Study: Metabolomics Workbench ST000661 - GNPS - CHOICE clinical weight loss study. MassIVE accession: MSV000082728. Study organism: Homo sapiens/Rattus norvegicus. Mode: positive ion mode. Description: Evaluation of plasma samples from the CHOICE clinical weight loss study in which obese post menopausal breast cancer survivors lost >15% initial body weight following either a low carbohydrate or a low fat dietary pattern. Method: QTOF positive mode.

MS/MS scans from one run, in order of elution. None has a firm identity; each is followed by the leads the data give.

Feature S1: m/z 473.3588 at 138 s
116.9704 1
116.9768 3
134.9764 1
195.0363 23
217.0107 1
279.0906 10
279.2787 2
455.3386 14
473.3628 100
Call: Tentative composition C28H50NaO4+. Another ion of the same compound would help confirm this.

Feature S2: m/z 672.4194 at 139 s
184.0703 4
184.0837 2
465.2331 3
489.3553 31
489.3840 2
612.3375 3
613.3448 46 C30H55NaO9P+ (loss of C3H9N)
672.4213 100 precursor
Call: Tentative composition C33H64NNaO9P+.

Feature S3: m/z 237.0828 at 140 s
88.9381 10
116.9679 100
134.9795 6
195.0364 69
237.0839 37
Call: Likely calcium adduct ion: CaC8H21O3S+.

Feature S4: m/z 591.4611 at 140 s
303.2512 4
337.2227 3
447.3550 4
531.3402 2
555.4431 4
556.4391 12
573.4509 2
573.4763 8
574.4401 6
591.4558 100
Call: Precursor loses H2O to 573.4509, 2 H2O to 555.4431. No confident formula. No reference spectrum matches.

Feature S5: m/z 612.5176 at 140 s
287.2351 4
291.2486 4
297.2543 4
375.3562 5
391.3612 14
405.3708 19
421.3606 5
435.3512 16
435.3768 6
449.2629 18
463.3804 5
552.3635 12
559.4684 52
577.4838 100 C36H65O5+ (loss of H2O + NH3)
595.4926 44 C36H67O6+ (loss of NH3)
612.5142 15 precursor
Call: Tentative composition C36H70NO6+. Another ion of the same compound would help confirm this.

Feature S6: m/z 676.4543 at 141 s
184.0733 31 C5H15NO4P+
195.0401 2
616.1746 27
676.4536 100 precursor
Call: Tentative composition C35H67NO9P+.

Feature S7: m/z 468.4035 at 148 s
119.0896 4
159.1096 5
307.2464 11
391.3555 19 C26H47O2+ (loss of C2H7NO2)
397.3342 12
405.3775 53
415.3192 21
415.3584 50 C28H47O2+ (loss of 2 H2O + NH3)
427.0128 25
433.3667 100 C28H49O3+ (loss of H2O + NH3)
450.3571 13
451.3804 19 C28H51O4+ (loss of NH3)
451.3950 4
Call: Tentative composition C28H54NO4+.

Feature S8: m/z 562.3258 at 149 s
59.0643 4
59.0720 1
104.1076 10 C5H14NO+
105.0815 1
162.9522 2
503.2532 21 C23H45KO7P+ (loss of C3H9N)
506.3005 2 C23H50KNO6P+ (loss of C3H4O)
544.2435 6
545.2427 3
560.6231 1
562.3290 100 precursor
Call: A weak lead: LPC 18:0, C26H54NO7P, [M+K]+.

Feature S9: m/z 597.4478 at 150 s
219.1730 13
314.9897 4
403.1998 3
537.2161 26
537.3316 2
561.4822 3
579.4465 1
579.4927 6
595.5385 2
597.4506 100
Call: Tentative composition C36H62NaO5+. Another ion of the same compound would help confirm this.

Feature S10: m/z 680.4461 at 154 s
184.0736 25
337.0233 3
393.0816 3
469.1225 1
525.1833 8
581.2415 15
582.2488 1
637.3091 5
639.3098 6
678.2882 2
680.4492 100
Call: Tentative composition C34H67NO10P+.

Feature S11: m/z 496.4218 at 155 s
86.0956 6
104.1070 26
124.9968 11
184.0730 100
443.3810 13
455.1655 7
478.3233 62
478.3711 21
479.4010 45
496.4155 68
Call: Fragments with one fitting formula: 104.1070 C5H14NO+, 86.0956 C5H12N+. Often a marker: 104.1070 (choline); isomers are possible. No confident formula. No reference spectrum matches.

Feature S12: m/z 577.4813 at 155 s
69.0723 2
97.1033 2
121.1022 2 C9H13+
139.1133 2
185.1168 3 C10H17O3+
185.1318 1 C14H17+
263.2289 2
263.2469 1
279.2298 4
295.2211 2
307.2709 1
357.3468 2
375.3682 3
391.3586 10 C26H47O2+
399.3188 2
403.3530 1
405.3712 3 C27H49O2+
433.3337 1 C27H45O4+
435.3526 5
459.3810 1
523.4576 3
541.4622 5 C36H61O3+ (loss of 2 H2O)
559.4745 27 C36H63O4+ (loss of H2O)
577.4810 100 precursor
Call: C36H65O5+; most likely C36H64O5 as [M+H]+. No structure assigned.

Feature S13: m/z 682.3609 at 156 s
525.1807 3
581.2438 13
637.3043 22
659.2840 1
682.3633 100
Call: Precursor loses C2H7N to 637.3043. Ranked ion formulas (unconfirmed): C35H56NO10S+, score 0.39. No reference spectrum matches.

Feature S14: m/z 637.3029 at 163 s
337.0244 6 C11H15O8P2+
393.0866 6 C15H23O8P2+
469.1186 3 C21H27O8P2+
525.1799 20 C25H35O8P2+
581.2424 59 C29H43O8P2+ (loss of C4H8)
637.3051 100 precursor
Call: Tentative composition C33H51O8P2+. Another ion of the same compound would help confirm this.

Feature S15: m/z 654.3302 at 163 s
525.1807 11 C25H35O8P2+
581.2416 44 C29H43O8P2+ (loss of C4H11N)
637.3052 100 C33H51O8P2+ (loss of NH3)
654.3295 18 precursor
Call: Tentatively CC(C)(C)c1ccc(OP2(=O)OCC3(CO2)COP(=O)(Oc2ccc(C(C)(C)C)cc2C(C)(C)C)OC3)c(C(C)(C)C)c1 (C33H50O8P2, [M+NH4]+).
Possible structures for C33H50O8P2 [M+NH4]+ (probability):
  CC(C)(C)c1ccc(OP2(=O)OCC3(CO2)COP(=O)(Oc2ccc(C(C)(C)C)cc2C(C)(C)C)OC3)c(C(C)(C)C)c1, p=0.63
  other, p=0.37
